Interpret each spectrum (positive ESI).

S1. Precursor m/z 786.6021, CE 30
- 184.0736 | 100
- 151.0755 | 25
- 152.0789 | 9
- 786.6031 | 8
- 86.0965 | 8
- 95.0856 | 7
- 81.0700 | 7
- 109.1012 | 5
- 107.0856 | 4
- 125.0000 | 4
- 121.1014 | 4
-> Best ion formula, uncertain: C44H85NO8P+. The spectrum may be mixed. RT 343 s.
Fragment ions: m/z 81.0700 C6H9+; m/z 86.0965 C5H12N+; m/z 95.0856 C7H11+; m/z 107.0856 C8H11+; m/z 109.1012 C8H13+; m/z 151.0755 C9H11O2+; m/z 184.0736 C5H15NO4P+; m/z 786.6031 precursor

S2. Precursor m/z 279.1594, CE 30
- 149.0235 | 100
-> Tentatively Dibutyl phthalate, CCCCOC(=O)c1ccccc1C(=O)OCCCC or a related isomer (C16H22O4, [M+H]+). RT 344 s.
Fragment ions: m/z 149.0235 C8H5O3+
Possible structures for C16H22O4 [M+H]+ (probability): 0.47 Dibutyl phthalate, CCCCOC(=O)c1ccccc1C(=O)OCCCC; 0.06 Diisobutyl phthalate, CC(C)COC(=O)c1ccccc1C(=O)OCC(C)C; 0.06 Octyl hydrogen phthalate, CCCCCCCCOC(=O)c1ccccc1C(=O)O; 0.41 not listed

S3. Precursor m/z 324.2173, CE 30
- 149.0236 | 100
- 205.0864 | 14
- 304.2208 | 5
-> Ion C18H30NO4+, likely [M+NH4]+ of C18H26O4; structure open. RT 345 s.
Fragment ions: m/z 149.0236 C8H5O3+
Possible structures for C18H26O4 [M+NH4]+ (probability): 0.13 1-O-butyl 2-O-hexyl benzene-1,2-dicarboxylate, CCCCCCOC(=O)c1ccccc1C(=O)OCCCC; 0.87 not listed

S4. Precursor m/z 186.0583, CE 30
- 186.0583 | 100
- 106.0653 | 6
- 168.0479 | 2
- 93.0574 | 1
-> Best ion formula, uncertain: C8H12NO2S+. This spectrum alone may not be enough to confirm it. RT 345 s.
Fragment ions: m/z 93.0574 C6H7N+•; m/z 106.0653 C7H8N+ loss of CH4O2S; m/z 168.0479 C8H10NOS+ loss of H2O; m/z 186.0583 precursor

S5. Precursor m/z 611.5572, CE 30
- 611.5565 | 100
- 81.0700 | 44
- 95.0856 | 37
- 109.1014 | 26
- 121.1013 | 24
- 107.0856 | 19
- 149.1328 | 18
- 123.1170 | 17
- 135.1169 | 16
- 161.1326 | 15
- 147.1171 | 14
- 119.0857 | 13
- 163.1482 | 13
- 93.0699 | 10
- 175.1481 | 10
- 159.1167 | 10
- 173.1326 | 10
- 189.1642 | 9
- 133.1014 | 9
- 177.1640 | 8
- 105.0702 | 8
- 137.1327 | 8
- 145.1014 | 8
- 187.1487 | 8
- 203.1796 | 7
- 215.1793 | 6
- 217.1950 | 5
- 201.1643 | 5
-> Formula candidates: C45H71+, score 0.19. Low-mass fragments fit 173.1326 C13H17+, 163.1482 C12H19+, 161.1326 C12H17+, 159.1167 C12H15+, 149.1328 C11H17+, 147.1171 C11H15+, 145.1014 C11H13+, 137.1327 C10H17+, 135.1169 C10H15+, 133.1014 C10H13+, 123.1170 C9H15+, 119.0857 C9H11+, 109.1014 C8H13+, 107.0856 C8H11+, 105.0702 C8H9+, 95.0856 C7H11+, 93.0699 C7H9+, 81.0700 C6H9+. RT 346 s.

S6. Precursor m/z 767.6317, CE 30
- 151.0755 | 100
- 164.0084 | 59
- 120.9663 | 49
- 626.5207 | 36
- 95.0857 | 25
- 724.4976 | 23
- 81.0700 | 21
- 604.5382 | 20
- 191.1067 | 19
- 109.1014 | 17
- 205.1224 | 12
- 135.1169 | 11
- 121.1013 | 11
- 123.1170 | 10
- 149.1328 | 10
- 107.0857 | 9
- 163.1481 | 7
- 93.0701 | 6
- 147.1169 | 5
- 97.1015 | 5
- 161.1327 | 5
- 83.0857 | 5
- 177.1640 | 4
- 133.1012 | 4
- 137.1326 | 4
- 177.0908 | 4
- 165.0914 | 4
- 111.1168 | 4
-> Best ion formula, uncertain: C53H83O3+. The spectrum may be mixed. RT 346 s.
Fragment ions: m/z 81.0700 C6H9+; m/z 83.0857 C6H11+; m/z 93.0701 C7H9+; m/z 95.0857 C7H11+; m/z 97.1015 C7H13+; m/z 107.0857 C8H11+; m/z 109.1014 C8H13+; m/z 123.1170 C9H15+; m/z 133.1012 C10H13+; m/z 135.1169 C10H15+; m/z 137.1326 C10H17+; m/z 147.1169 C11H15+; m/z 149.1328 C11H17+; m/z 151.0755 C9H11O2+; m/z 161.1327 C12H17+; m/z 163.1481 C12H19+; m/z 165.0914 C10H13O2+; m/z 177.0908 C11H13O2+; m/z 177.1640 C13H21+; m/z 191.1067 C12H15O2+; m/z 205.1224 C13H17O2+

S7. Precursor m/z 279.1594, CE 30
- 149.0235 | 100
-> Tentatively Dibutyl phthalate, CCCCOC(=O)c1ccccc1C(=O)OCCCC or a related isomer (C16H22O4, [M+H]+). Likely class: Benzene and substituted derivatives. RT 346 s.
Fragment ions: m/z 149.0235 C8H5O3+
Possible structures for C16H22O4 [M+H]+ (probability): 0.48 Dibutyl phthalate, CCCCOC(=O)c1ccccc1C(=O)OCCCC; 0.07 Diisobutyl phthalate, CC(C)COC(=O)c1ccccc1C(=O)OCC(C)C; 0.06 Octyl hydrogen phthalate, CCCCCCCCOC(=O)c1ccccc1C(=O)O; 0.39 not listed

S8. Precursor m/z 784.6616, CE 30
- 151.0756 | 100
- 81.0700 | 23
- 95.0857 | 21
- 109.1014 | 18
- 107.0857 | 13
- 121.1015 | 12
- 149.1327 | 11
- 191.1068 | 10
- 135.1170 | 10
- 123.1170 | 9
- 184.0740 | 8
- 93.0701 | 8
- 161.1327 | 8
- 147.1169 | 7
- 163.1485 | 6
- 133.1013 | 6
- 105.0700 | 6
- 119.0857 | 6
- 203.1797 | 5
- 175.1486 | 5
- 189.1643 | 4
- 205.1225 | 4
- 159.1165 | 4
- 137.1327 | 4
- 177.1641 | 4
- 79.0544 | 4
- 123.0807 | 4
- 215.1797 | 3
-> Best ion formula, uncertain: C53H86NO3+. RT 347 s.
Fragment ions: m/z 81.0700 C6H9+; m/z 93.0701 C7H9+; m/z 95.0857 C7H11+; m/z 105.0700 C8H9+; m/z 107.0857 C8H11+; m/z 109.1014 C8H13+; m/z 119.0857 C9H11+; m/z 123.1170 C9H15+; m/z 133.1013 C10H13+; m/z 135.1170 C10H15+; m/z 137.1327 C10H17+; m/z 147.1169 C11H15+; m/z 149.1327 C11H17+; m/z 151.0756 C9H11O2+; m/z 159.1165 C12H15+; m/z 161.1327 C12H17+; m/z 163.1485 C12H19+; m/z 175.1486 C13H19+; m/z 189.1643 C14H21+; m/z 191.1068 C12H15O2+; m/z 203.1797 C15H23+; m/z 205.1225 C13H17O2+

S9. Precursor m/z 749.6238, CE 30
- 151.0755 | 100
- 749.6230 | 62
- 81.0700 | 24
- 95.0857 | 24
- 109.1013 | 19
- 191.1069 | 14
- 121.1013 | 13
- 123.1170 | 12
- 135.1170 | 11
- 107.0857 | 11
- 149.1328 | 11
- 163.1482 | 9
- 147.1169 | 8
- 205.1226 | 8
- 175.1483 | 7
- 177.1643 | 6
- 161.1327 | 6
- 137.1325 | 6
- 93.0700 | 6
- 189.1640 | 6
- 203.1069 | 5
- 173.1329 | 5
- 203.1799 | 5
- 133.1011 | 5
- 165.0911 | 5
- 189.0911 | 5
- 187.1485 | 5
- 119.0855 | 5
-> Best ion formula, uncertain: C53H81O2+. Likely class: Prenol lipids. RT 347 s.
Fragment ions: m/z 81.0700 C6H9+; m/z 93.0700 C7H9+; m/z 95.0857 C7H11+; m/z 107.0857 C8H11+; m/z 109.1013 C8H13+; m/z 119.0855 C9H11+; m/z 123.1170 C9H15+; m/z 133.1011 C10H13+; m/z 135.1170 C10H15+; m/z 137.1325 C10H17+; m/z 147.1169 C11H15+; m/z 149.1328 C11H17+; m/z 151.0755 C9H11O2+; m/z 161.1327 C12H17+; m/z 163.1482 C12H19+; m/z 165.0911 C10H13O2+; m/z 173.1329 C13H17+; m/z 175.1483 C13H19+; m/z 177.1643 C13H21+; m/z 187.1485 C14H19+; m/z 189.0911 C12H13O2+; m/z 189.1640 C14H21+; m/z 191.1069 C12H15O2+; m/z 203.1069 C13H15O2+; m/z 203.1799 C15H23+; m/z 205.1226 C13H17O2+; m/z 749.6230 precursor
Possible structures for C53H80O2 [M+H]+ (probability): 0.23 Plastoquinone, CC(C)=CCCC(C)=CCCC(C)=CCCC(C)=CCCC(C)=CCCC(C)=CCCC(C)=CCCC(C)=CCCC(C)=CCC1=CC(=O)C(C)=C(C)C1=O; 0.04 CC(C)=CCCC(C)=CCCC(C)=CCCC(C)=CCCC(C)=CCCC=C(C)CCC(C)=CCCC(C)=CCCC(C)=CCC1=CC(=O)C(C)=C(C)C1=O; 0.73 not listed

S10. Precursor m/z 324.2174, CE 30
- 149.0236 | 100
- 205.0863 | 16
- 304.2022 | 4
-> Ion C18H30NO4+, likely [M+NH4]+ of C18H26O4; structure open. Likely class: Benzene and substituted derivatives. RT 348 s.
Fragment ions: m/z 149.0236 C8H5O3+
Possible structures for C18H26O4 [M+NH4]+ (probability): 0.12 1-O-butyl 2-O-hexyl benzene-1,2-dicarboxylate, CCCCCCOC(=O)c1ccccc1C(=O)OCCCC; 0.88 not listed

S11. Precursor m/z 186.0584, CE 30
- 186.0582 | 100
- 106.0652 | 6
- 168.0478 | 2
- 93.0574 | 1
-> Best ion formula, uncertain: C8H12NO2S+. This spectrum alone may not be enough to confirm it. RT 348 s.
Fragment ions: m/z 93.0574 C6H7N+•; m/z 106.0652 C7H8N+ loss of CH4O2S; m/z 168.0478 C8H10NOS+ loss of H2O; m/z 186.0582 precursor

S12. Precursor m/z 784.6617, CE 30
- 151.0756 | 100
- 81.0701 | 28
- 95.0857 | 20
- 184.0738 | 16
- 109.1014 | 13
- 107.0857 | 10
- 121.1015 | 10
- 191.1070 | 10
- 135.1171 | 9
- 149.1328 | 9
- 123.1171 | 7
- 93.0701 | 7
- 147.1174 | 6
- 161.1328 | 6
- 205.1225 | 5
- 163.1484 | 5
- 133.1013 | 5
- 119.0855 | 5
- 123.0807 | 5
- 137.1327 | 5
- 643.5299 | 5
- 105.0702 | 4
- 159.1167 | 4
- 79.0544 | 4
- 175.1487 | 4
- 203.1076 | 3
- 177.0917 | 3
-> Best ion formula, uncertain: C53H86NO3+. RT 350 s.
Fragment ions: m/z 79.0544 C6H7+; m/z 81.0701 C6H9+; m/z 93.0701 C7H9+; m/z 95.0857 C7H11+; m/z 105.0702 C8H9+; m/z 107.0857 C8H11+; m/z 109.1014 C8H13+; m/z 119.0855 C9H11+; m/z 123.0807 C8H11O+; m/z 123.1171 C9H15+; m/z 133.1013 C10H13+; m/z 135.1171 C10H15+; m/z 137.1327 C10H17+; m/z 147.1174 C11H15+; m/z 149.1328 C11H17+; m/z 151.0756 C9H11O2+; m/z 159.1167 C12H15+; m/z 161.1328 C12H17+; m/z 163.1484 C12H19+; m/z 175.1487 C13H19+; m/z 191.1070 C12H15O2+; m/z 205.1225 C13H17O2+

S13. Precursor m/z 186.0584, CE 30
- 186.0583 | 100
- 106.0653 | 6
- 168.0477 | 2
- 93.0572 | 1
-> Best ion formula, uncertain: C8H12NO2S+. This spectrum alone may not be enough to confirm it. RT 351 s.
Fragment ions: m/z 93.0572 C6H7N+•; m/z 106.0653 C7H8N+ loss of CH4O2S; m/z 168.0477 C8H10NOS+ loss of H2O; m/z 186.0583 precursor

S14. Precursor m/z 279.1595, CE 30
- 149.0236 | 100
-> Tentatively Dibutyl phthalate, CCCCOC(=O)c1ccccc1C(=O)OCCCC or a related isomer (C16H22O4, [M+H]+). Likely class: Benzene and substituted derivatives. RT 352 s.
Fragment ions: m/z 149.0236 C8H5O3+
Possible structures for C16H22O4 [M+H]+ (probability): 0.48 Dibutyl phthalate, CCCCOC(=O)c1ccccc1C(=O)OCCCC; 0.07 Diisobutyl phthalate, CC(C)COC(=O)c1ccccc1C(=O)OCC(C)C; 0.06 Octyl hydrogen phthalate, CCCCCCCCOC(=O)c1ccccc1C(=O)O; 0.03 Butyl isobutyl phthalate, CCCCOC(=O)c1ccccc1C(=O)OCC(C)C; 0.36 not listed

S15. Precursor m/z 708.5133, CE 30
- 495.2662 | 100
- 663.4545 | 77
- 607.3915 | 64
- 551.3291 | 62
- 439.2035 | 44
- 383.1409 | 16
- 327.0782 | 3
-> Formula candidates: C44H71NO4P+, score 0.08. Precursor loses C2H7N to 663.4545. RT 352 s.

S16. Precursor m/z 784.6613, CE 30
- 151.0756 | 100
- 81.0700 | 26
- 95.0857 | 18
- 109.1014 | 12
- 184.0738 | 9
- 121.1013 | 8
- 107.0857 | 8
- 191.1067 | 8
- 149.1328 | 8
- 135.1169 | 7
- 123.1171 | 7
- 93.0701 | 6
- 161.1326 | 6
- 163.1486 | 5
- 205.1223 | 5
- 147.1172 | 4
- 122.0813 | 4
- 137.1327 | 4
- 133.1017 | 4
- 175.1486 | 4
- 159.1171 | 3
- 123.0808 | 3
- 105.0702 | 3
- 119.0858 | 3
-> Best ion formula, uncertain: C53H86NO3+. RT 352 s.
Fragment ions: m/z 81.0700 C6H9+; m/z 93.0701 C7H9+; m/z 95.0857 C7H11+; m/z 107.0857 C8H11+; m/z 109.1014 C8H13+; m/z 123.1171 C9H15+; m/z 135.1169 C10H15+; m/z 137.1327 C10H17+; m/z 147.1172 C11H15+; m/z 149.1328 C11H17+; m/z 151.0756 C9H11O2+; m/z 161.1326 C12H17+; m/z 163.1486 C12H19+; m/z 191.1067 C12H15O2+; m/z 205.1223 C13H17O2+

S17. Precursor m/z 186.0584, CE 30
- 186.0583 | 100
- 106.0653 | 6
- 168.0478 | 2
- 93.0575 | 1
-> Best ion formula, uncertain: C8H12NO2S+. This spectrum alone may not be enough to confirm it. RT 353 s.
Fragment ions: m/z 93.0575 C6H7N+•; m/z 106.0653 C7H8N+ loss of CH4O2S; m/z 168.0478 C8H10NOS+ loss of H2O; m/z 186.0583 precursor

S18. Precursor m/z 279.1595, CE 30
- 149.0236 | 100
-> Tentatively Dibutyl phthalate, CCCCOC(=O)c1ccccc1C(=O)OCCCC or a related isomer (C16H22O4, [M+H]+). RT 354 s.
Fragment ions: m/z 149.0236 C8H5O3+
Possible structures for C16H22O4 [M+H]+ (probability): 0.48 Dibutyl phthalate, CCCCOC(=O)c1ccccc1C(=O)OCCCC; 0.07 Diisobutyl phthalate, CC(C)COC(=O)c1ccccc1C(=O)OCC(C)C; 0.05 Octyl hydrogen phthalate, CCCCCCCCOC(=O)c1ccccc1C(=O)O; 0.40 not listed

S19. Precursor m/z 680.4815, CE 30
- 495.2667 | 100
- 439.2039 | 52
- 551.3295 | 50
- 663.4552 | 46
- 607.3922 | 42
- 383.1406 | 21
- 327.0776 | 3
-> Likely Tris(2,4-di-tert-butylphenyl)phosphate, CC(C)(C)c1ccc(OP(=O)(Oc2ccc(C(C)(C)C)cc2C(C)(C)C)Oc2ccc(C(C)(C)C)cc2C(C)(C)C)c(C(C)(C)C)c1 (C42H63O4P, [M+NH4]+). Likely class: Organic phosphoric acids and derivatives. RT 356 s.
Fragment ions: m/z 383.1406 C22H24O4P+; m/z 439.2039 C26H32O4P+; m/z 495.2667 C30H40O4P+; m/z 551.3295 C34H48O4P+; m/z 607.3922 C38H56O4P+ loss of C4H11N; m/z 663.4552 C42H64O4P+ loss of NH3
Possible structures for C42H63O4P [M+NH4]+ (probability): 0.84 Tris(2,4-di-tert-butylphenyl)phosphate, CC(C)(C)c1ccc(OP(=O)(Oc2ccc(C(C)(C)C)cc2C(C)(C)C)Oc2ccc(C(C)(C)C)cc2C(C)(C)C)c(C(C)(C)C)c1; 0.16 not listed

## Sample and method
Organism or sample type: Arabidopsis thaliana
MS platform: Thermo Q Exactive HF hybrid Orbitrap
Sample: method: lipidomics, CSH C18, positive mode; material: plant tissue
Project: Arabidopsis Nit1 knockout metabolomics
Repository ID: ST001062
